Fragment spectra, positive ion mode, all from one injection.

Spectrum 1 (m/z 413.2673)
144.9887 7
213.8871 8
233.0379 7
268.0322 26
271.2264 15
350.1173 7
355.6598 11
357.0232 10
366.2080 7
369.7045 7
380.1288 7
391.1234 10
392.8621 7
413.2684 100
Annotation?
Best ion formula, uncertain: C24H38NaO4+. A better scan would help confirm this. Elutes at 297 s.

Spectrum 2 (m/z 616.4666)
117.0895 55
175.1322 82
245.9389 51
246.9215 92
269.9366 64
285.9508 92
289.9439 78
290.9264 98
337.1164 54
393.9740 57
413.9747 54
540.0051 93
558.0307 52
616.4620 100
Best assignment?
Composition C30H66NO11+; not identified further. A better scan would help confirm this. Much of the strong signal is not assigned to this ion. Elutes at 291 s.

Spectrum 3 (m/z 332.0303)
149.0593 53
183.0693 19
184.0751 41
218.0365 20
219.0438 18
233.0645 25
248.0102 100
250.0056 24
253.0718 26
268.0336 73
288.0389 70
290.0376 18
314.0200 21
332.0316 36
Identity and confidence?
Mass differences fit H2O to 314.0200, CO2 to 288.0389. Candidate ion formulas, none certain: C14H10ClF3NO3+ (score 0.10, explains 96%). Elutes at 294 s.

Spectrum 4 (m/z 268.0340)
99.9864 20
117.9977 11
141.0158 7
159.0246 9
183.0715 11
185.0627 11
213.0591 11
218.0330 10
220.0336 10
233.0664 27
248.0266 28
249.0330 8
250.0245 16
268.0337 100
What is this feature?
Best ion formula, uncertain: C13H9ClF2NO+. Elutes at 296 s.
Peak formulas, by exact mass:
- 268.0337 precursor
- 250.0245 C13H7ClF2N+ loss of H2O
- 248.0266 C13H8ClFNO+ loss of HF
- 141.0158 C7H3F2O+

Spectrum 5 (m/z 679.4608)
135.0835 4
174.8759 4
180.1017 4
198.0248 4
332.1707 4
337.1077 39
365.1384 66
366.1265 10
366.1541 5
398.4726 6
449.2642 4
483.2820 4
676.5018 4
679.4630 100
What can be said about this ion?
Best ion formula, uncertain: C33H68NaO12+. This ion alone may not settle the call. Elutes at 305 s.

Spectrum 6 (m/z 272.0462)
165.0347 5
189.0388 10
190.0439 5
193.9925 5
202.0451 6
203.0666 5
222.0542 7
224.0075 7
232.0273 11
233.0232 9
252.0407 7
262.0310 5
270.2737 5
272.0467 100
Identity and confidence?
Best ion formula, uncertain: C13H10ClF3N+. A better scan would help confirm this. Elutes at 302 s.

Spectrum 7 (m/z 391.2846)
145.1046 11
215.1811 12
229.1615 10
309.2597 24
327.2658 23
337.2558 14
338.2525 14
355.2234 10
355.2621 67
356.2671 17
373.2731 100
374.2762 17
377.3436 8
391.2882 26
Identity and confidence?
Composition C24H39O4+; not identified further. A better scan would help confirm this. Elutes at 286 s.
Structure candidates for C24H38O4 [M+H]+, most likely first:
- 3a,7k-chenodeoxy-cholic-acid, CC(CCC(=O)O)C1CCC2C3C(=O)CC4CC(O)CCC4(C)C3CCC12C: 0.06
- 3beta-Hydroxy-11-oxo-5beta-cholan-24-oic Acid, CC(CCC(=O)O)C1CCC2C3CCC4CC(O)CCC4(C)C3C(=O)CC12C: 0.04
- 12alpha-hydroxy-3-oxo-5beta-cholan-24-oate, CC(CCC(=O)O)C1CCC2C3CCC4CC(=O)CCC4(C)C3CC(O)C12C: 0.03
- none of these: 0.87
Peak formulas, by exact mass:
- 391.2882 precursor
- 373.2731 C24H37O3+ loss of H2O
- 355.2621 C24H35O2+ loss of 2 H2O
- 327.2658 C23H35O+ loss of CH2O2 + H2O
- 309.2597 C23H33+ loss of CH6O4
- 215.1811 C16H23+

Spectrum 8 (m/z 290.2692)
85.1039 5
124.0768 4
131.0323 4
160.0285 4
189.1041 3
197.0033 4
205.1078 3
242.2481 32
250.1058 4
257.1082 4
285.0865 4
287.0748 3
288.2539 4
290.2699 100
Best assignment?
Best ion formula, uncertain: C16H36NO3+. Elutes at 279 s.

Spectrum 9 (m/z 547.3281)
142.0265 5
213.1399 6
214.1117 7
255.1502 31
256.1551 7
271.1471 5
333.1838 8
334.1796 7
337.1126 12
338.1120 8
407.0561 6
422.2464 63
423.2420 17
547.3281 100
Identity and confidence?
C32H43N4O4+; most likely C32H42N4O4 as [M+H]+. No structure assigned. Class: Tetrapyrroles and derivatives. A better scan would help confirm this. Elutes at 270 s.
Peak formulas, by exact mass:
- 547.3281 precursor
- 338.1120 C18H16N3O4+
- 334.1796 C22H24NO2+
- 333.1838 C23H25O2+
- 271.1471 C21H19+
- 255.1502 C16H19N2O+
- 213.1399 C14H17N2+

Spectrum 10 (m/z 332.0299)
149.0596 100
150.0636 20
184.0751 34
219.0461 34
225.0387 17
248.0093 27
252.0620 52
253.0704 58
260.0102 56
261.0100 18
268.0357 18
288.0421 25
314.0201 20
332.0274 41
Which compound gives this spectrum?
Mass differences fit H2O to 314.0201, HPO3 to 252.0620. Elutes at 288 s.

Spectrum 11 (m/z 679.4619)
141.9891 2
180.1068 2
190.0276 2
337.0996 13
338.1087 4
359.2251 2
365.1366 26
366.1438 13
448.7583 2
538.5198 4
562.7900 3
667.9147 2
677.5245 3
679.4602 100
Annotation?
Best ion formula, uncertain: C33H68NaO12+. This ion alone may not settle the call. Elutes at 306 s.

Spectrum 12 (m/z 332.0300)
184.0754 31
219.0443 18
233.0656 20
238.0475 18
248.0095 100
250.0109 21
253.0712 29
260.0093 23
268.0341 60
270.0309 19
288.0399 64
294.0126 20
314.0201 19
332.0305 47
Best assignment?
Mass differences fit H2O to 314.0201, CO2 to 288.0399. Candidate ion formulas, none certain: C12H15ClN3O2S2+ (score 0.10, explains 92%). Elutes at 296 s.

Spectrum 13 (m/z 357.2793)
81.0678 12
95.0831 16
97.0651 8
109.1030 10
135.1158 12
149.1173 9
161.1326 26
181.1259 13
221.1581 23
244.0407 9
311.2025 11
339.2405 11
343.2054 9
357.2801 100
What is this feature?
Best ion formula, uncertain: C24H37O2+. Elutes at 282 s.

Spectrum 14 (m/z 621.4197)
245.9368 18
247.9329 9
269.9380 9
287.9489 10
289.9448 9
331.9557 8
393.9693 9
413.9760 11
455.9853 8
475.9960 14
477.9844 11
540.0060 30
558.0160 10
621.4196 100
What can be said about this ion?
Composition C30H62NaO11+; not identified further. This ion alone may not settle the call. Elutes at 291 s.

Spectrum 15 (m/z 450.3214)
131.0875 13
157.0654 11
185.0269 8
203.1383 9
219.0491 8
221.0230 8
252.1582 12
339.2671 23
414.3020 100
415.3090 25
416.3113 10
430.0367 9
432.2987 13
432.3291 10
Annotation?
C26H44NO5+; most likely C26H43NO5 as [M+H]+. No structure assigned. Class: Steroids and steroid derivatives. Elutes at 284 s.
Structure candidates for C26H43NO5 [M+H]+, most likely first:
- glycodeoxycholic acid, CC(CCC(=O)NCC(=O)O)C1CCC2C3CCC4CC(O)CCC4(C)C3CC(O)C12C: 0.26
- Glycohyodeoxycholic acid, CC(CCC(=O)NCC(=O)O)C1CCC2C3CC(O)C4CC(O)CCC4(C)C3CCC12C: 0.04
- none of these: 0.70
Peak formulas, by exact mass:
- 414.3020 C26H40NO3+ loss of 2 H2O
- 339.2671 C24H35O+
- 252.1582 C14H22NO3+
- 157.0654 C11H9O+

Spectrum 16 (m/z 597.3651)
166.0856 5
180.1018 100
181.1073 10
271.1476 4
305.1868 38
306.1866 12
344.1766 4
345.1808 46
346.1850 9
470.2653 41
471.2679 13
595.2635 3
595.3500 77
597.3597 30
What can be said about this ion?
[M+H]+ of C33H48N4O6, probably Stercobilinogen, CCC1C(=O)NC(Cc2[nH]c(Cc3[nH]c(CC4NC(=O)C(C)C4CC)c(C)c3CCC(=O)O)c(CCC(=O)O)c2C)C1C. Class: Tetrapyrroles and derivatives. Elutes at 281 s.
Structure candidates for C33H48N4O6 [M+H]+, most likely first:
- Stercobilinogen, CCC1C(=O)NC(Cc2[nH]c(Cc3[nH]c(CC4NC(=O)C(C)C4CC)c(C)c3CCC(=O)O)c(CCC(=O)O)c2C)C1C: 0.71
- none of these: 0.29
Peak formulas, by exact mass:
- 597.3597 precursor
- 470.2653 C26H36N3O5+
- 345.1808 C19H25N2O4+
- 306.1866 C21H24NO+
- 305.1868 C17H25N2O3+
- 180.1018 C10H14NO2+
- 166.0856 C9H12NO2+

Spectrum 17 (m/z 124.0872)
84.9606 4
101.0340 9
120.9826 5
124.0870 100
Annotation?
C6H10N3+; most likely C6H9N3 as [M+H]+. No structure assigned. Elutes at 273 s.

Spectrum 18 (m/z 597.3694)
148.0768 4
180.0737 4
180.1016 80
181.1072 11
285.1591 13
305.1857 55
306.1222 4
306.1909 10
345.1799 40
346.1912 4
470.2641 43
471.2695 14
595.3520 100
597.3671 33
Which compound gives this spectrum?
Composition C33H49N4O6+; not identified further. Class: Tetrapyrroles and derivatives. Elutes at 282 s.
Peak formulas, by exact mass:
- 597.3671 precursor
- 470.2641 C26H36N3O5+
- 305.1857 C17H25N2O3+
- 285.1591 C17H21N2O2+
- 180.1016 C10H14NO2+

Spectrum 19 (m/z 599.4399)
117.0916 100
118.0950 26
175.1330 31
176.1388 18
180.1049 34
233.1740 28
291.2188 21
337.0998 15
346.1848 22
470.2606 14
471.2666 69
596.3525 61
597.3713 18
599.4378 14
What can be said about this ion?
Composition C30H63O11+; not identified further. A better scan would help confirm this. Much of the strong signal is not assigned to this ion. Elutes at 291 s.

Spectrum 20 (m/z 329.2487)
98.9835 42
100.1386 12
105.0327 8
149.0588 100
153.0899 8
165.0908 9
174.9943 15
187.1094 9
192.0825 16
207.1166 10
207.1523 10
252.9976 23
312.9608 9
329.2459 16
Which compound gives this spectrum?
Best ion formula, uncertain: C22H33O2+. Elutes at 285 s.

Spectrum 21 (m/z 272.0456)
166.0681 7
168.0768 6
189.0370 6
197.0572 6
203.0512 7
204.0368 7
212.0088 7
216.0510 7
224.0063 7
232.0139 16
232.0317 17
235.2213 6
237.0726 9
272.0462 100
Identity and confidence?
Best ion formula, uncertain: C13H10ClF3N+. A better scan would help confirm this. Elutes at 303 s.

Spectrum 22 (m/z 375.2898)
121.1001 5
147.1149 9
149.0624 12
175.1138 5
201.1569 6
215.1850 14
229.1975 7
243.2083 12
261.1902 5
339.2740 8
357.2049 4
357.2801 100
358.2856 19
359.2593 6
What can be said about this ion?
C24H39O3+; most likely C24H38O3 as [M+H]+. No structure assigned. Class: Steroids and steroid derivatives. Elutes at 292 s.
Peak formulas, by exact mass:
- 359.2593 C23H35O3+ loss of CH4
- 357.2801 C24H37O2+ loss of H2O
- 121.1001 C9H13+

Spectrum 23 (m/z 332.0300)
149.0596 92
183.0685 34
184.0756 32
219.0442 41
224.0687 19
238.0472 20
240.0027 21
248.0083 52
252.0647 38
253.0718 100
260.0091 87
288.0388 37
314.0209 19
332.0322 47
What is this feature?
Mass differences fit H2O to 314.0209, CO2 to 288.0388. Elutes at 287 s.

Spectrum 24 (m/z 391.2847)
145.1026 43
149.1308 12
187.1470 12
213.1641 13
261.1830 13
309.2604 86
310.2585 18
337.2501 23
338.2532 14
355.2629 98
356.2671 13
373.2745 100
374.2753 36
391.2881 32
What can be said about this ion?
Tentatively 12-Ketolithocholic acid, CC(CCC(=O)O)C1CCC2C3CCC4CC(O)CCC4(C)C3CC(=O)C12C (C24H38O4, [M+H]+). Class: Steroids and steroid derivatives. Elutes at 297 s.
Structure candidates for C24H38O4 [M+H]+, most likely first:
- 12-Ketolithocholic acid, CC(CCC(=O)O)C1CCC2C3CCC4CC(O)CCC4(C)C3CC(=O)C12C: 0.58
- CC(CCC(=O)O)C1CCC2C3CCC4CCCCC4(C)C3C(=O)C(O)C12C: 0.07
- 3beta-Hydroxy-11-oxo-5beta-cholan-24-oic Acid, CC(CCC(=O)O)C1CCC2C3CCC4CC(O)CCC4(C)C3C(=O)CC12C: 0.04
- 3a,7k-chenodeoxy-cholic-acid, CC(CCC(=O)O)C1CCC2C3C(=O)CC4CC(O)CCC4(C)C3CCC12C: 0.04
- 7beta-Hydroxy-12-oxo-5beta-cholan-24-oic Acid, CC(CCC(=O)O)C1CCC2C3C(O)CC4CCCCC4(C)C3CC(=O)C12C: 0.04
- none of these: 0.23
Peak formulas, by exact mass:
- 391.2881 precursor
- 373.2745 C24H37O3+ loss of H2O
- 355.2629 C24H35O2+ loss of 2 H2O
- 337.2501 C24H33O+ loss of 3 H2O
- 261.1830 C17H25O2+
- 213.1641 C16H21+
- 187.1470 C14H19+
- 145.1026 C11H13+

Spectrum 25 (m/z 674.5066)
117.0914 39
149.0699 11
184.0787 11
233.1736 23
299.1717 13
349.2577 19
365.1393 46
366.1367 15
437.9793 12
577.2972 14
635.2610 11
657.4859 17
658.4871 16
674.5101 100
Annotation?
Best ion formula, uncertain: C33H72NO12+. A better scan would help confirm this. Elutes at 307 s.

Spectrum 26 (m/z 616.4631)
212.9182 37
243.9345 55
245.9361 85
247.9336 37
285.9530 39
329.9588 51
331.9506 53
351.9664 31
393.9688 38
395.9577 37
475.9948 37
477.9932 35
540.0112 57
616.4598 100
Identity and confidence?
Best ion formula, uncertain: C30H66NO11+. A better scan would help confirm this. Much of the strong signal is not assigned to this ion. Elutes at 289 s.

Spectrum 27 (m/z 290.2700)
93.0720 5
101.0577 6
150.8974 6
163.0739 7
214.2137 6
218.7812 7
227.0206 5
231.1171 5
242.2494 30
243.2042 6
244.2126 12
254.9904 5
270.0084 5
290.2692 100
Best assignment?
Best ion formula, uncertain: C16H36NO3+. Elutes at 281 s.

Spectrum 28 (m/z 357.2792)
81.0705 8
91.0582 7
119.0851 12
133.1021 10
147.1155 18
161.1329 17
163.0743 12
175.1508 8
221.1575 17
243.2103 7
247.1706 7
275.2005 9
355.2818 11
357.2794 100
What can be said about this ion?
Best ion formula, uncertain: C24H37O2+. Elutes at 281 s.

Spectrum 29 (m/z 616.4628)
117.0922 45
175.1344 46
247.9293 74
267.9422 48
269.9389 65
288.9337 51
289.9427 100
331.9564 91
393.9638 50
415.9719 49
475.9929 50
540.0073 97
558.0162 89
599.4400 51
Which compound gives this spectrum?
Composition C30H66NO11+; not identified further. A better scan would help confirm this. Much of the strong signal is not assigned to this ion. Elutes at 290 s.

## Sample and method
Species: Homo sapiens
Instrument: impact
Extract: ethanol-water (9:1)
Time: day 12
Material: feces
Method: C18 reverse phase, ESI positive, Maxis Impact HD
Clinical group: healthy
Data set: Malawi Legume Study
Repository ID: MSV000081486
